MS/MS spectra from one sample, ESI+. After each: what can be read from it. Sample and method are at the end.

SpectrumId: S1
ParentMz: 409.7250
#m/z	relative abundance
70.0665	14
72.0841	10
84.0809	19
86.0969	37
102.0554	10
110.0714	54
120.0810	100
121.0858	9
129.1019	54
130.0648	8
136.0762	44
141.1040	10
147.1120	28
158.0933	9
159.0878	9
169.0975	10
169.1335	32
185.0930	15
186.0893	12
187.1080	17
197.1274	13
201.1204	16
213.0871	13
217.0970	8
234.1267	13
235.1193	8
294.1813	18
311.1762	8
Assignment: Small ions: 169.0975 C8H13N2O2+, 110.0714 C5H8N3+, 102.0554 C4H8NO2+, 86.0969 C5H12N+, 84.0809 C5H10N+. Often a marker: 110.0714 (histidine immonium), 86.0969 (leucine or isoleucine immonium), 84.0809 (lysine or pipecolate immonium); isomers are possible. No formula scored well. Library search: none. Observed at 176 s.

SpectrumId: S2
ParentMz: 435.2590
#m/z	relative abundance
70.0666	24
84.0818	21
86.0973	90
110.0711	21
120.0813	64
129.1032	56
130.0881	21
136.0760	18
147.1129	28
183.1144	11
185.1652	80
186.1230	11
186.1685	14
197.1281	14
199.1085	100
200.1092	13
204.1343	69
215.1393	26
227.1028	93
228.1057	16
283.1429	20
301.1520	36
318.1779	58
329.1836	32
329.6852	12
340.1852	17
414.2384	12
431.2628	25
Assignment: Small ions: 147.1129 C6H15N2O2+, 110.0711 C5H8N3+, 86.0973 C5H12N+. Often a marker: 110.0711 (histidine immonium), 86.0973 (leucine or isoleucine immonium); isomers are possible. No formula scored well. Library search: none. Observed at 177 s.

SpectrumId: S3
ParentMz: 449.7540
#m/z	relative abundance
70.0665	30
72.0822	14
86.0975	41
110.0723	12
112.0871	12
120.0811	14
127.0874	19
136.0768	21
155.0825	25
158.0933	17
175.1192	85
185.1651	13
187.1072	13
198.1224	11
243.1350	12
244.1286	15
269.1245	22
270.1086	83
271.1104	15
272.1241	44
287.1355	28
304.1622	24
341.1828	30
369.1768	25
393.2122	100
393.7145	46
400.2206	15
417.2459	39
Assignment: Small ions: 158.0933 C6H12N3O2+, 155.0825 C7H11N2O2+, 127.0874 C6H11N2O+, 112.0871 C5H10N3+. No formula scored well. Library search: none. Observed at 177 s.

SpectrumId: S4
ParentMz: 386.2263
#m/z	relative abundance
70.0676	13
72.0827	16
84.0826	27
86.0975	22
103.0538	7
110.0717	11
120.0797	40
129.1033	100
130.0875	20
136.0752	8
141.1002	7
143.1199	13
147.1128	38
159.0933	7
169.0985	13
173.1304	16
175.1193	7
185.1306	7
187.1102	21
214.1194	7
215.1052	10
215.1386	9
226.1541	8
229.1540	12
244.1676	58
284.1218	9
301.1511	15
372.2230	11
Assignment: Small ions: 147.1128 C6H15N2O2+, 110.0717 C5H8N3+. No formula scored well. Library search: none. Observed at 177 s.

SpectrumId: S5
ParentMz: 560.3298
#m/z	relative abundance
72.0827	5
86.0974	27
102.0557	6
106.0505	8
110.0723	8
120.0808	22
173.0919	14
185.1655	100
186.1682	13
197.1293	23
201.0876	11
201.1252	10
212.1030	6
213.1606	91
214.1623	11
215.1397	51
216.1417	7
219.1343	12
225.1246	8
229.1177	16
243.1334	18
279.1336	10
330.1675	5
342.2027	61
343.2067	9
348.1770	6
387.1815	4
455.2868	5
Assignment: [M+H]+ of C25H45N5O9; a weak lead is CCC(C)C(NC(=O)C(NC(=O)C(CC(C)C)NC(=O)C(N)CCC(=O)O)C(C)C)C(=O)NC(CO)C(=O)O or something close to it. Confidence 0.52. Observed at 178 s.
Peak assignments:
86.0974 = C5H12N+
102.0557 = C4H8NO2+
106.0505 = C3H8NO3+
110.0723 = C5H8N3+
173.0919 = C7H13N2O3+
185.1655 = C10H21N2O+
197.1293 = C10H17N2O2+
201.0876 = C8H13N2O4+
212.1030 = C9H14N3O3+
213.1606 = C11H21N2O2+
215.1397 = C10H19N2O3+
219.1343 = C9H19N2O4+
225.1246 = C11H17N2O3+
229.1177 = C8H15N5O3+•
243.1334 = C9H17N5O3+•
279.1336 = C12H17N5O3+•
330.1675 = C14H24N3O6+
342.2027 = C16H28N3O5+
348.1770 = C14H26N3O7+
387.1815 = C22H27O6+ (C3H19N5O3 lost)
455.2868 = C22H39N4O6+ (C3H7NO3 lost)

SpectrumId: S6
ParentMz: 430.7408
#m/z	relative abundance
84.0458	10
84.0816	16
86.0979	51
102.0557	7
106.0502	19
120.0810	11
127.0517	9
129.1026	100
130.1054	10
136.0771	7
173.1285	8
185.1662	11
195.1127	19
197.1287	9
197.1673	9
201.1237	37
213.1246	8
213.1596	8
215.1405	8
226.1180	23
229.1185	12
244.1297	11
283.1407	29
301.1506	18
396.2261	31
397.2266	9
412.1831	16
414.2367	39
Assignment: Small ions: 106.0502 C3H8NO3+, 102.0557 C4H8NO2+, 84.0816 C5H10N+. Often a marker: 84.0816 (lysine or pipecolate immonium); isomers are possible. No formula scored well. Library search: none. Observed at 178 s.

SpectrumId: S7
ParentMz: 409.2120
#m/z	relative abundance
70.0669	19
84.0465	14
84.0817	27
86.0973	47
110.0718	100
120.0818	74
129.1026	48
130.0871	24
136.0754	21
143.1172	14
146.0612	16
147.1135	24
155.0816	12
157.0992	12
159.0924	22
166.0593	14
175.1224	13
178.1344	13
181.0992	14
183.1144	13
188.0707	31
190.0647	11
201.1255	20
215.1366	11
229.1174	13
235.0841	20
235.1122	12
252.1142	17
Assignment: Tentative composition C16H33N4O6S+. This ion alone may not settle the call. Confidence 0.55. Observed at 179 s.
Peak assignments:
84.0817 = C5H10N+
86.0973 = C5H12N+
110.0718 = C5H8N3+
130.0871 = C6H12NO2+
146.0612 = C9H8NO+
147.1135 = C6H15N2O2+
155.0816 = C7H11N2O2+
159.0924 = C10H11N2+
178.1344 = C10H16N3+
188.0707 = C11H10NO2+
235.1122 = C9H19N2O3S+ (C7H14N2O3 lost)

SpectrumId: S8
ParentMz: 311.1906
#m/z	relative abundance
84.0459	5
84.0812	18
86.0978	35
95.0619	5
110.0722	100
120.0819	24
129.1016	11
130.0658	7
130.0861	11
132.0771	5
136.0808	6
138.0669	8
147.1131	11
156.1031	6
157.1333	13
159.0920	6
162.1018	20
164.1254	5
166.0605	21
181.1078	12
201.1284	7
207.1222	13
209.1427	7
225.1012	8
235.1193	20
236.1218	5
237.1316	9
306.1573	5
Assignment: Small ions: 138.0669 C6H8N3O+, 84.0812 C5H10N+. Often a marker: 84.0812 (lysine or pipecolate immonium); isomers are possible. No formula scored well. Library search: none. Observed at 179 s.

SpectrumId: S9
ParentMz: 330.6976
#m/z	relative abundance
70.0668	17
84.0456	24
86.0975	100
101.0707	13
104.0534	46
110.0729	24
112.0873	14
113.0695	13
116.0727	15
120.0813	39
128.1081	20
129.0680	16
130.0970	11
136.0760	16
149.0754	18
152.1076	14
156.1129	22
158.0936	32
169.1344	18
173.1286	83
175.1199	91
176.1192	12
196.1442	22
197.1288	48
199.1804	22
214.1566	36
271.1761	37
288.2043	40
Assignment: Small ions: 112.0873 C5H10N3+, 101.0707 C4H9N2O+. No formula scored well. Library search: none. Observed at 180 s.

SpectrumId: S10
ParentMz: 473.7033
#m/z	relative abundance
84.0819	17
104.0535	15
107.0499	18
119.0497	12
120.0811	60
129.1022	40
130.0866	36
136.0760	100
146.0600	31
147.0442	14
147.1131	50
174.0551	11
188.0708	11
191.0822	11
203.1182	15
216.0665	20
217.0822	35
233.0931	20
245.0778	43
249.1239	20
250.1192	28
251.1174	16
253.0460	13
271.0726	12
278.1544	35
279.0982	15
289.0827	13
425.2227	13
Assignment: Small ions: 147.1131 C6H15N2O2+, 130.0866 C6H12NO2+, 107.0499 C7H7O+. No formula scored well. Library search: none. Observed at 181 s.

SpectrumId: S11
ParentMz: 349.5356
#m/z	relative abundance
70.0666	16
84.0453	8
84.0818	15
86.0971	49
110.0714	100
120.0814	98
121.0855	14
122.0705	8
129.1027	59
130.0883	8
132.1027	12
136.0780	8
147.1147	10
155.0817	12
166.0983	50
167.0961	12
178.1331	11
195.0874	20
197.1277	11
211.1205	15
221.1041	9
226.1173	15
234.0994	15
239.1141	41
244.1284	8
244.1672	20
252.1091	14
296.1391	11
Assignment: Small ions: 132.1027 C6H14NO2+, 110.0714 C5H8N3+, 86.0971 C5H12N+, 84.0453 C4H6NO+. Often a marker: 110.0714 (histidine immonium), 86.0971 (leucine or isoleucine immonium); isomers are possible. No formula scored well. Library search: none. Observed at 182 s.

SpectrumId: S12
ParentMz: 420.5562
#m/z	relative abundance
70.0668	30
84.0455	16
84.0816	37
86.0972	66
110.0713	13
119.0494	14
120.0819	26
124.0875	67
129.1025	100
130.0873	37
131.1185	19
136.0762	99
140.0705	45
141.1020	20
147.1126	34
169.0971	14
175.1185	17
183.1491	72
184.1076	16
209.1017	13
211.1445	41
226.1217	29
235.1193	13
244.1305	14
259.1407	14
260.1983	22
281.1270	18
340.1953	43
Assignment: Small ions: 131.1185 C6H15N2O+, 130.0873 C6H12NO2+, 124.0875 C6H10N3+, 110.0713 C5H8N3+, 86.0972 C5H12N+, 84.0816 C5H10N+. Often a marker: 86.0972 (leucine or isoleucine immonium), 84.0816 (lysine or pipecolate immonium); isomers are possible. No formula scored well. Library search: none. Observed at 183 s.

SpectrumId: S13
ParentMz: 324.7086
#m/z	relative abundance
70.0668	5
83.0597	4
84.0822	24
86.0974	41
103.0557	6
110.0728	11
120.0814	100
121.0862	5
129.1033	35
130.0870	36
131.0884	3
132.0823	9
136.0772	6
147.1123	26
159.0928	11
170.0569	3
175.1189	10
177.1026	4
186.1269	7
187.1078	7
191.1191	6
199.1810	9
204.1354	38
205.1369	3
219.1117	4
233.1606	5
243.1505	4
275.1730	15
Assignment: No formula scored well. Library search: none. Observed at 183 s.

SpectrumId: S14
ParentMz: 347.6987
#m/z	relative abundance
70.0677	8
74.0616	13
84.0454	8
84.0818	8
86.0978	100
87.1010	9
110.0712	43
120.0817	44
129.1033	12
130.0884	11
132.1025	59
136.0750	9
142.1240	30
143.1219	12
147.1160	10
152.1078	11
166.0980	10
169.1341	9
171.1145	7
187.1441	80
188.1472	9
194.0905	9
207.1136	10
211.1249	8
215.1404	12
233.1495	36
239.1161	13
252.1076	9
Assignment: Small ions: 132.1025 C6H14NO2+, 110.0712 C5H8N3+. Often a marker: 110.0712 (histidine immonium); isomers are possible. No formula scored well. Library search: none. Observed at 184 s.

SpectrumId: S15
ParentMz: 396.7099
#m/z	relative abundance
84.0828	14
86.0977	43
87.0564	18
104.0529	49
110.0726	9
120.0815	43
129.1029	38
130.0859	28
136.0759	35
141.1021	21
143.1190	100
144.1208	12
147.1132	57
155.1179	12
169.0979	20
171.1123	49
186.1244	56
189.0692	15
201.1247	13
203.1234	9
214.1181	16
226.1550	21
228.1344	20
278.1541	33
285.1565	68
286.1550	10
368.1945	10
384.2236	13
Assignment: Small ions: 169.0979 C8H13N2O2+, 147.1132 C6H15N2O2+, 143.1190 C7H15N2O+. No formula scored well. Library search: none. Observed at 185 s.

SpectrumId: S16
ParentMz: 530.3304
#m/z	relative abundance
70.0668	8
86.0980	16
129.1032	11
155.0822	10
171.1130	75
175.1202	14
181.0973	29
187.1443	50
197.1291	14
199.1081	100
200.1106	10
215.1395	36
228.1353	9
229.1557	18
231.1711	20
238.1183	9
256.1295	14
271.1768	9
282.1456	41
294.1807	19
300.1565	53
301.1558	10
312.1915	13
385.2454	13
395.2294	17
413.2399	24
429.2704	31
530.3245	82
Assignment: Small ions: 155.0822 C7H11N2O2+. No formula scored well. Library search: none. Observed at 186 s.

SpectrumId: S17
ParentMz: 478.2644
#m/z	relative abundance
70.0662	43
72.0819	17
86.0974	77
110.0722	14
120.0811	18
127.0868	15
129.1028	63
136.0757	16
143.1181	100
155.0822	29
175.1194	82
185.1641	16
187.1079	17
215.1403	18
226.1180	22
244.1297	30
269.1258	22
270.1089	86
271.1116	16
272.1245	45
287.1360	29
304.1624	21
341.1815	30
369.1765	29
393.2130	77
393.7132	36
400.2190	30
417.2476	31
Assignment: Ion C21H37N5NaO6+, likely [M+Na]+ of C21H37N5O6; structure open. This ion alone may not settle the call. Confidence 0.75. Observed at 186 s.
Peak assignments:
70.0662 = C4H8N+
72.0819 = C4H10N+
86.0974 = C5H12N+
110.0722 = C5H8N3+
127.0868 = C6H11N2O+
143.1181 = C7H15N2O+
155.0822 = C7H11N2O2+
175.1194 = C6H15N4O2+
187.1079 = C8H15N2O3+
215.1403 = C10H19N2O3+
244.1297 = C10H18N3O4+
269.1258 = C11H17N4O4+
270.1089 = C11H16N3O5+
272.1245 = C11H18N3O5+
287.1360 = C11H19N4O5+ (C10H18NNaO lost)
304.1624 = C11H22N5O5+ (C10H15NaO lost)
341.1815 = C13H26N4NaO5+ (C8H11NO lost)
369.1765 = C14H26N4NaO6+ (C7H11N lost)
400.2190 = C15H31N5NaO6+ (C6H6 lost)
417.2476 = C20H34N4NaO4+ (CH3NO2 lost)

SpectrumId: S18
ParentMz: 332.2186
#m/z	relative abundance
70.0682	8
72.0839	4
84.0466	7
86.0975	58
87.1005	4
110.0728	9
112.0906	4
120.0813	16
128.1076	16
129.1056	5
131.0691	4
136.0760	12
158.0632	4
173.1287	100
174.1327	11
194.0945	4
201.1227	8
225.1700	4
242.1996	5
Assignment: Ion C15H30N3O5+, likely [M+H]+ of C15H29N3O5; structure open. A better scan would help confirm this. Confidence 0.93. Observed at 187 s.
Peak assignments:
86.0975 = C5H12N+
128.1076 = C7H14NO+
173.1287 = C8H17N2O2+ (C7H13NO3 lost)
Chance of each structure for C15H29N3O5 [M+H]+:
0.10 Ile-Ser-Ile, CCC(C)C(N)C(=O)NC(CO)C(=O)NC(C(=O)O)C(C)CC
0.05 Leu-Ser-Leu, CC(C)CC(N)C(=O)NC(CO)C(=O)NC(CC(C)C)C(=O)O
0.04 Ile-Ser-Leu, CCC(C)C(N)C(=O)NC(CO)C(=O)NC(CC(C)C)C(=O)O
0.04 Leu-Ser-Ile, CCC(C)C(NC(=O)C(CO)NC(=O)C(N)CC(C)C)C(=O)O
0.77 not listed

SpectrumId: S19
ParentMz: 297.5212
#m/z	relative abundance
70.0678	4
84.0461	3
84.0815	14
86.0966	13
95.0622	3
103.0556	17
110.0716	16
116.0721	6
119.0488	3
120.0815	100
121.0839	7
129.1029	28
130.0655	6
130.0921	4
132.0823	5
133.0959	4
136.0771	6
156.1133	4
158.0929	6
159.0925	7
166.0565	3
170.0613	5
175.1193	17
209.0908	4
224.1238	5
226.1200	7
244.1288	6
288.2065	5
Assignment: Small ions: 86.0966 C5H12N+, 84.0815 C5H10N+. No formula scored well. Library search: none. Observed at 187 s.

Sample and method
Species: Mus musculus
MS platform: impact
Method: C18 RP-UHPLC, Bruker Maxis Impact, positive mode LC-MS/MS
